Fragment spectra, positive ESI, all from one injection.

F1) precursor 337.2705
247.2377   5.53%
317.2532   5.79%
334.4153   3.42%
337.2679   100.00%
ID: The ion is C19H38NaO3+. This ion alone may not settle the call. Eluted at 390 s.

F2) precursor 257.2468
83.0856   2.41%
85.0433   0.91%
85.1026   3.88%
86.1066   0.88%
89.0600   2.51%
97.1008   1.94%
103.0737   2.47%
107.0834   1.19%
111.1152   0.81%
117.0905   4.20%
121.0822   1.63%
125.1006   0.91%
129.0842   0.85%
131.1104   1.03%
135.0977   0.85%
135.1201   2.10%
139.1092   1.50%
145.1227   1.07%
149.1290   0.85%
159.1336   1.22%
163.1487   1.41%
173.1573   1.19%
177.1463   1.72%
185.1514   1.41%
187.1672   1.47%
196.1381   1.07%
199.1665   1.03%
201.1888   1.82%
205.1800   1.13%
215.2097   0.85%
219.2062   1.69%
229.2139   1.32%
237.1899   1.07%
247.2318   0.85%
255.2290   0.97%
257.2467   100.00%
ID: The ion is C16H33O2+. Eluted at 409 s.

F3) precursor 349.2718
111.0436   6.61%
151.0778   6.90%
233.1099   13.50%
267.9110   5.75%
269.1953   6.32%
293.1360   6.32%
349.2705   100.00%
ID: Tentative composition C20H38NaO3+. This ion alone may not settle the call. Eluted at 423 s.

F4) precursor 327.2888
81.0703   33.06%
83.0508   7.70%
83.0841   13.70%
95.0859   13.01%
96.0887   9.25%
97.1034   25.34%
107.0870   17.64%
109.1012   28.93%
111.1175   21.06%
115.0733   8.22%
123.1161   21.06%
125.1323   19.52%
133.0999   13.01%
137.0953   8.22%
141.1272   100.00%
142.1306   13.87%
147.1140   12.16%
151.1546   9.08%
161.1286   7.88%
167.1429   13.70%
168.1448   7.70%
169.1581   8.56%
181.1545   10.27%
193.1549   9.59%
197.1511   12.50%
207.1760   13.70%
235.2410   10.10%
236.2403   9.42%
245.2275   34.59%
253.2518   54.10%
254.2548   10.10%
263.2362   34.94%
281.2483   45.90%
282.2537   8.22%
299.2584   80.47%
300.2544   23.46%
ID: Tentative composition C20H39O3+. A better scan would help confirm this. Confidence 0.84. Eluted at 422 s.

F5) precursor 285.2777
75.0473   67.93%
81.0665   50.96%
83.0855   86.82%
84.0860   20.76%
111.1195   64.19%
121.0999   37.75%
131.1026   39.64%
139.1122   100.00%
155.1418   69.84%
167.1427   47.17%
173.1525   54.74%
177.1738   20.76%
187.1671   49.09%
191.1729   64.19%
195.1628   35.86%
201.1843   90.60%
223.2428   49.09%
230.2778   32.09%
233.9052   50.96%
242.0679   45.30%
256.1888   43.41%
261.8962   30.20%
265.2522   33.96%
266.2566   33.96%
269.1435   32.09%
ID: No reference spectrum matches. No confident formula. By mass alone: 173.1525 C10H21O2+, 155.1418 C10H19O+, 83.0855 C6H11+. Eluted at 450 s.

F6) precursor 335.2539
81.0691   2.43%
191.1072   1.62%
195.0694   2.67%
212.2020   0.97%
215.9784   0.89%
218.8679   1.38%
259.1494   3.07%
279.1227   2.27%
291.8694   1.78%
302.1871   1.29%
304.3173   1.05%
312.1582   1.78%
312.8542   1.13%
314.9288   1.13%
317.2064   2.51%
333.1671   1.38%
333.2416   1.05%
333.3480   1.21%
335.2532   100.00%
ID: Tentative composition C19H36NaO3+. This ion alone may not settle the call. Eluted at 400 s.

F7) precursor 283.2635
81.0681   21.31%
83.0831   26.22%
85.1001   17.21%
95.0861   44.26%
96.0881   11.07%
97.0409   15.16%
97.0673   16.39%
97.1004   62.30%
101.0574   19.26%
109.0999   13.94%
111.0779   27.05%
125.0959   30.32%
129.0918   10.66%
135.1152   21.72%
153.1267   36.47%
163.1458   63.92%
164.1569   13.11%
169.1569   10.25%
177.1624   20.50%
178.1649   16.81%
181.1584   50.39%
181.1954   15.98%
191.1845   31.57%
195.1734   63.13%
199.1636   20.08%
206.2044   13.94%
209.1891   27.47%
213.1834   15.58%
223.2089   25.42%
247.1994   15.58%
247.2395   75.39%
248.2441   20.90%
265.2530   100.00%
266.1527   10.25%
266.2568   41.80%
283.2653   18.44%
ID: The ion is C18H35O2+. A better scan would help confirm this. Eluted at 423 s.

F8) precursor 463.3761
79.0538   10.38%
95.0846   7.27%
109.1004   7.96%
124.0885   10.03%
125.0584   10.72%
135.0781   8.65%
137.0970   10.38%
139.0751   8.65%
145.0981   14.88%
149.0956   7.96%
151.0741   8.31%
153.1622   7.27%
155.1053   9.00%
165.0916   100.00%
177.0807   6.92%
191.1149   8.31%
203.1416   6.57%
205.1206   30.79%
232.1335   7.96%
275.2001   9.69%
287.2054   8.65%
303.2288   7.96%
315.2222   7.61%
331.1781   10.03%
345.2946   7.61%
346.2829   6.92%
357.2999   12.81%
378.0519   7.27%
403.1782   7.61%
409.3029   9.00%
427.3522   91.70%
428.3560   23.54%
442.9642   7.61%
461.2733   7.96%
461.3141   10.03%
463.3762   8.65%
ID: Tentative composition C29H51O4+. A better scan would help confirm this. Eluted at 399 s.

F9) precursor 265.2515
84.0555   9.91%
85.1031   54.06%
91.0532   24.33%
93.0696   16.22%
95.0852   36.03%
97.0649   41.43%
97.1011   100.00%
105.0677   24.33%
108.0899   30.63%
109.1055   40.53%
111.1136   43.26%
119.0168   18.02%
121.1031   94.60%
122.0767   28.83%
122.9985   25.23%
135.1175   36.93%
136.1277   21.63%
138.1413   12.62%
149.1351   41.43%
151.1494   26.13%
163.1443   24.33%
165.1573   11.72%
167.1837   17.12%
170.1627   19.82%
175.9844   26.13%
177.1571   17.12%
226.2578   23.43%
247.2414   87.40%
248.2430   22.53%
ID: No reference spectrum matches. No confident formula. Mass differences fit H2O to 247.2414. By mass alone: 97.1011 C7H13+, 95.0852 C7H11+, 93.0696 C7H9+. Eluted at 411 s.

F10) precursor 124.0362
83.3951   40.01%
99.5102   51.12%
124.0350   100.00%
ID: Likely inorganic or metal-containing ion. A better scan would help confirm this. Confidence 0.68. Eluted at 440 s.

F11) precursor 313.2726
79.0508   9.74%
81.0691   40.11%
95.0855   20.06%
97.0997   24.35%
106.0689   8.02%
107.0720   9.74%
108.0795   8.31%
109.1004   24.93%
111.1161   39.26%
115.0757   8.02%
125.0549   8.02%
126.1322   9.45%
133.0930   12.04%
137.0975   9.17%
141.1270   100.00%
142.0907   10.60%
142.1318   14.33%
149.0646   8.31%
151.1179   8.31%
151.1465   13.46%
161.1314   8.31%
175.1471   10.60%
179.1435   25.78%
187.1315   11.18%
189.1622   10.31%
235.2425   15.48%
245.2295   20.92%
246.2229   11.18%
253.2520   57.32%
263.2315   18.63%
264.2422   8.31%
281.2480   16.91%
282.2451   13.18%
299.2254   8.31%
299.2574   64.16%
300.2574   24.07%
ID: Tentative composition C19H37O3+. Confidence 0.84. Eluted at 402 s.

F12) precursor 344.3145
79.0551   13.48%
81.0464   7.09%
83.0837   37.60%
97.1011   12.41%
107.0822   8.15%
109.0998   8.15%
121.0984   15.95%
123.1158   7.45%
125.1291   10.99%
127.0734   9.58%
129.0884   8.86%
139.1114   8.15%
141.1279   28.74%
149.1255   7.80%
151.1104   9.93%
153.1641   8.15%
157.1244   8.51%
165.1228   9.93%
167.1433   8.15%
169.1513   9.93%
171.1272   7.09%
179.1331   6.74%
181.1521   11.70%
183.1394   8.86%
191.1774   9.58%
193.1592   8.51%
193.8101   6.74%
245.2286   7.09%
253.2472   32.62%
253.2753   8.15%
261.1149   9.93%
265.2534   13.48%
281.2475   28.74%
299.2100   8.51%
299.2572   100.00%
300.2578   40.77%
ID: The ion is C20H42NO3+. A better scan would help confirm this. Eluted at 421 s.

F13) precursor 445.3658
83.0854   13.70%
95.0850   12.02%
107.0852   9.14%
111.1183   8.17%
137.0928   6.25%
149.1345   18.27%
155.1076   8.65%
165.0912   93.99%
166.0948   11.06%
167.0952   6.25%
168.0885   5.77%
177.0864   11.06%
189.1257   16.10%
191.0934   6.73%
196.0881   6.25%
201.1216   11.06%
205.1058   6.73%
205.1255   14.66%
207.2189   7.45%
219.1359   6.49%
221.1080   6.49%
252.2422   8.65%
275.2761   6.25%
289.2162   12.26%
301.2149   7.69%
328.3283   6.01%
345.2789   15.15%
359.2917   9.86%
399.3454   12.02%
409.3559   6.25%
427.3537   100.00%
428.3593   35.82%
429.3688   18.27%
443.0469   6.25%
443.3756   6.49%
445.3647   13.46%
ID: Tentative composition C29H49O3+. Eluted at 445 s.

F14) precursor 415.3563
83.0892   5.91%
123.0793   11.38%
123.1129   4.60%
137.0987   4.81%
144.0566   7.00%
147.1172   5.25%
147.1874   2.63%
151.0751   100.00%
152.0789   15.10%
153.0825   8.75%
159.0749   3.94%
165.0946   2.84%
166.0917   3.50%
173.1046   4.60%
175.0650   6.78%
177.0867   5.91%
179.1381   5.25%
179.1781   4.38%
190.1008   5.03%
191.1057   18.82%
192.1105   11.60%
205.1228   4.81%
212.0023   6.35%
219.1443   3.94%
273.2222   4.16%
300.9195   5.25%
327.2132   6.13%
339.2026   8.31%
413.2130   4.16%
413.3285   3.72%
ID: Tentative composition C28H47O2+. A better scan would help confirm this. Confidence 0.81. Eluted at 426 s.
Possible structures for C28H46O2 [M+H]+ (probability): dehydro-gamma-tocopherol, Cc1c(O)cc2c(c1C)OC(C)(CCCC(C)CCCC(C)CCCC(C)C)C=C2: 10%; CC(=CCCC1(C)CCc2cc(O)c(C)c(C)c2O1)CCCC(C)CCCC(C)C: 6%; CC(C)=CCCC(C)CCCC(C)CCCC1(C)CCc2cc(O)c(C)c(C)c2O1: 6%; CC(=CCCC(C)CCCC1(C)CCc2c(C)c(O)cc(C)c2O1)CCCC(C)C: 4%; CC(=CCCC(C)CCCC1(C)CCc2cc(O)c(C)c(C)c2O1)CCCC(C)C: 4%; not listed: 70%

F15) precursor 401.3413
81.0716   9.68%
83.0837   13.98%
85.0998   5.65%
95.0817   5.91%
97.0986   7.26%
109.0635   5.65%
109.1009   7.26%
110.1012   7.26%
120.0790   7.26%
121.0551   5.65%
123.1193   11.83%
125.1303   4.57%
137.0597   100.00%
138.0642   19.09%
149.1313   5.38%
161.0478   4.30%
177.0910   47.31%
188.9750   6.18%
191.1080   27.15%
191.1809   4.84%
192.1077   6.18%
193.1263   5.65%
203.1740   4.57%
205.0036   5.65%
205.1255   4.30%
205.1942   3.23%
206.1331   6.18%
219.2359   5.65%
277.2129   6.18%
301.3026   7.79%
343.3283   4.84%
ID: C27H45O2+; most likely C27H44O2 as [M+H]+. No structure assigned. Class: Prenol lipids. Confidence 0.72. Eluted at 406 s.
Possible structures for C27H44O2 [M+H]+ (probability): CC(=CCCC(C)CCCC1(C)CCc2cc(O)cc(C)c2O1)CCCC(C)C: 23%; 2,8-dimethyl-2-(4,8,12-trimethyltridecyl)chromen-6-ol, Cc1cc(O)cc2c1OC(C)(CCCC(C)CCCC(C)CCCC(C)C)C=C2: 21%; CC(=CCCC1(C)CCc2cc(O)cc(C)c2O1)CCCC(C)CCCC(C)C: 9%; CC(C)=CCCC(C)CCCC(C)CCCC1(C)CCc2cc(O)cc(C)c2O1: 5%; 2,8-dimethyl-2-(2,8,12-trimethyltridecyl)chromen-6-ol, Cc1cc(O)cc2c1OC(C)(CC(C)CCCCCC(C)CCCC(C)C)C=C2: 4%; not listed: 38%

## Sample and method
Sample origin: Homo sapiens
Acquired on: maXis
Sample metadata: method: reverse phase C18, ESI positive, maXis II; extract: methanol-water (1:1); material: feces; clinical group: liver cirrhosis
Dataset: twin study
Tags: fecal, NAFLD, twins
MassIVE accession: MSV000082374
